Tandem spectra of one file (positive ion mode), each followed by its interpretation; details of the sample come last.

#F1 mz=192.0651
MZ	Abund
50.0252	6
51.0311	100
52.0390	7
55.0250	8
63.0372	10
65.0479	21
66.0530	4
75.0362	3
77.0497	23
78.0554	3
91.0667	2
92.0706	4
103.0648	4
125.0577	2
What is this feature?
Composition C10H10NO3+; not identified further. This scan alone may not settle the call. RT = 1.0 min

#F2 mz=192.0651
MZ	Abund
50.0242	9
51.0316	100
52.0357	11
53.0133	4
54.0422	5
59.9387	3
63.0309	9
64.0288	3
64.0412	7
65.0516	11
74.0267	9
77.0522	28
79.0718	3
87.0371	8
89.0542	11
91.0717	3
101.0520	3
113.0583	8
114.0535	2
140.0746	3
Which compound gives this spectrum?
Composition C10H10NO3+; not identified further. This scan alone may not settle the call. RT = 1.0 min

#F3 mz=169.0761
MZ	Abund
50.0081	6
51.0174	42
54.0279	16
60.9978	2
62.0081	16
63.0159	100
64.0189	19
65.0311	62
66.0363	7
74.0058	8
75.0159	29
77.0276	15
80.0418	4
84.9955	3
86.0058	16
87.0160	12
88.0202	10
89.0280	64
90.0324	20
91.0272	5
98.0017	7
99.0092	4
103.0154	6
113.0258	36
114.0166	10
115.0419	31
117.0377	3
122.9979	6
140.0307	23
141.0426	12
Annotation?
Composition C11H9N2+; not identified further. This scan alone may not settle the call. Some main peaks are unassigned, so the spectrum may be mixed. RT = 1.0 min

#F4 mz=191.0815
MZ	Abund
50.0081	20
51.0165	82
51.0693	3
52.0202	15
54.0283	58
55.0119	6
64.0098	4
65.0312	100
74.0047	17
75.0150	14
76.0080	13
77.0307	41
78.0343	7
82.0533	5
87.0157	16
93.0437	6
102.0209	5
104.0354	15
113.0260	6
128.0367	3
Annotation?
Composition C10H11N2O2+; not identified further. This scan alone may not settle the call. Some main peaks are unassigned, so the spectrum may be mixed. RT = 1.0 min

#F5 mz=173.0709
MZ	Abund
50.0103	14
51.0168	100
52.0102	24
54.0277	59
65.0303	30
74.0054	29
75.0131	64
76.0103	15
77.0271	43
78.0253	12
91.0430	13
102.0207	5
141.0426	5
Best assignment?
Composition C10H9N2O+; not identified further. This scan alone may not settle the call. Some main peaks are unassigned, so the spectrum may be mixed. RT = 1.0 min

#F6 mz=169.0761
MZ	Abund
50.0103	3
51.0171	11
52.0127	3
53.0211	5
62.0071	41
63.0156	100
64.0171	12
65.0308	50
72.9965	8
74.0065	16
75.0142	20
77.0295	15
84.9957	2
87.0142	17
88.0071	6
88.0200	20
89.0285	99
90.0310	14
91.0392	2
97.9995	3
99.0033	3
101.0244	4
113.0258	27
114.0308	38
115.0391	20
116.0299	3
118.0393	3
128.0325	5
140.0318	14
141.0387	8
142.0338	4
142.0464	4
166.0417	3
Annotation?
Composition C11H9N2+; not identified further. This scan alone may not settle the call. Some main peaks are unassigned, so the spectrum may be mixed. RT = 1.0 min

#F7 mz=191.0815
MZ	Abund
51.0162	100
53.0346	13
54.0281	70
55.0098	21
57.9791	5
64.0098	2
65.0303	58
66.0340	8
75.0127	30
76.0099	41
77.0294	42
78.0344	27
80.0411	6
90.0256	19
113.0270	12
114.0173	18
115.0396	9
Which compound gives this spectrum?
Composition C10H11N2O2+; not identified further. This scan alone may not settle the call. Some main peaks are unassigned, so the spectrum may be mixed. RT = 1.0 min

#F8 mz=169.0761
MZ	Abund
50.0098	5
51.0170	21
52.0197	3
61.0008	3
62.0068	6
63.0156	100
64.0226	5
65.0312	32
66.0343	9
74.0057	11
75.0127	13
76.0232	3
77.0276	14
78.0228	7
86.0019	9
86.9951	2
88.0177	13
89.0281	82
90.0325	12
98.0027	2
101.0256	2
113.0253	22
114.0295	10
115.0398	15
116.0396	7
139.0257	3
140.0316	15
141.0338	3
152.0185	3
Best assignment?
Composition C11H9N2+; not identified further. This scan alone may not settle the call. Some main peaks are unassigned, so the spectrum may be mixed. RT = 1.0 min

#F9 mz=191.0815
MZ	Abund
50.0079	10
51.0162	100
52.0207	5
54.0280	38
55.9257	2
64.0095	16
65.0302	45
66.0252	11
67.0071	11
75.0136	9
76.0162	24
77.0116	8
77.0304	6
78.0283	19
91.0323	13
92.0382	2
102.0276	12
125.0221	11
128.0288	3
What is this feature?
Composition C10H11N2O2+; not identified further. This scan alone may not settle the call. Some main peaks are unassigned, so the spectrum may be mixed. RT = 1.1 min

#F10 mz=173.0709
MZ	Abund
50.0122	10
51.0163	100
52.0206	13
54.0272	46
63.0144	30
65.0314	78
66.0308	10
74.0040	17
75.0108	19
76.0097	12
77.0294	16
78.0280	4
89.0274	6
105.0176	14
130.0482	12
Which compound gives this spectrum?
Composition C10H9N2O+; not identified further. This scan alone may not settle the call. Some main peaks are unassigned, so the spectrum may be mixed. RT = 1.1 min

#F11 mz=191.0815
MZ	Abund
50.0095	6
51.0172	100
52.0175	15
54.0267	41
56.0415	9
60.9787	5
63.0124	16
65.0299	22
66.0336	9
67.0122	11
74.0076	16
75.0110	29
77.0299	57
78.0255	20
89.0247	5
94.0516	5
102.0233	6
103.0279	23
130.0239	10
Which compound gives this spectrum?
Composition C10H11N2O2+; not identified further. This scan alone may not settle the call. Some main peaks are unassigned, so the spectrum may be mixed. RT = 1.1 min

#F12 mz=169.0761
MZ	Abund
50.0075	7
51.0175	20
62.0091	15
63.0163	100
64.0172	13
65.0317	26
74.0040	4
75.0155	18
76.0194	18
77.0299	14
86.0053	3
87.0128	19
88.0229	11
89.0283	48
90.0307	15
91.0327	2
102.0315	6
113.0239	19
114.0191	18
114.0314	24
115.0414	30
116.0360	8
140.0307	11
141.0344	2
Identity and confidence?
Composition C11H9N2+; not identified further. This scan alone may not settle the call. Some main peaks are unassigned, so the spectrum may be mixed. RT = 1.1 min

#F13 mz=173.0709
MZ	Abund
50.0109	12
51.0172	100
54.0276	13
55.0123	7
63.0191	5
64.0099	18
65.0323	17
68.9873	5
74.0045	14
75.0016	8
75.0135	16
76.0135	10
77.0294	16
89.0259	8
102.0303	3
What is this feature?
Composition C10H9N2O+; not identified further. This scan alone may not settle the call. Some main peaks are unassigned, so the spectrum may be mixed. RT = 1.1 min

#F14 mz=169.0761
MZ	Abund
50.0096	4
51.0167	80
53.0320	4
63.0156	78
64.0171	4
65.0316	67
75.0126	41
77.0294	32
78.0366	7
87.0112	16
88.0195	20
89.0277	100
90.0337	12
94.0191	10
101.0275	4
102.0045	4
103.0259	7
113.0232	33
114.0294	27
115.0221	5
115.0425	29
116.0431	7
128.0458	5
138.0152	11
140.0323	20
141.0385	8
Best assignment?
Composition C11H9N2+; not identified further. This scan alone may not settle the call. Some main peaks are unassigned, so the spectrum may be mixed. RT = 1.1 min

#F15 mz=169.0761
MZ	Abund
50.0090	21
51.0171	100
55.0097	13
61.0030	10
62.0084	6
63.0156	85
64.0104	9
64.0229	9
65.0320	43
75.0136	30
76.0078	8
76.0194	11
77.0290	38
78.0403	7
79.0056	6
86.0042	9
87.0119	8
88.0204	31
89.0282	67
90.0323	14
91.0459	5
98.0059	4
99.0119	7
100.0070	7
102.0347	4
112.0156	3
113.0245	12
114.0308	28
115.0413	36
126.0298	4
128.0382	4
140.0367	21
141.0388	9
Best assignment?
Composition C11H9N2+; not identified further. This scan alone may not settle the call. Some main peaks are unassigned, so the spectrum may be mixed. RT = 1.1 min

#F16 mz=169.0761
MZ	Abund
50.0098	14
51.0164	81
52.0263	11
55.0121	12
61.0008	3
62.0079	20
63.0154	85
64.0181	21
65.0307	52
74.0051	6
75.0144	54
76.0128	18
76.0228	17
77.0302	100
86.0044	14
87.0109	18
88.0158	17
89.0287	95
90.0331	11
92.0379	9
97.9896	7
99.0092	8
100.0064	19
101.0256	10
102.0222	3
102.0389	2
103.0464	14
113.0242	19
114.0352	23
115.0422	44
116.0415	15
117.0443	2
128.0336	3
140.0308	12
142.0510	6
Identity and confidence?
Composition C11H9N2+; not identified further. This scan alone may not settle the call. Some main peaks are unassigned, so the spectrum may be mixed. RT = 1.1 min

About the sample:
Organism or sample type: Antarctic bacteria
MS platform: Agilent QTOF
Medium: M2
Project: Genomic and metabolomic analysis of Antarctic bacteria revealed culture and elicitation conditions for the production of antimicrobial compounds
Keywords: Metabolome, Antarctic, Bacteria
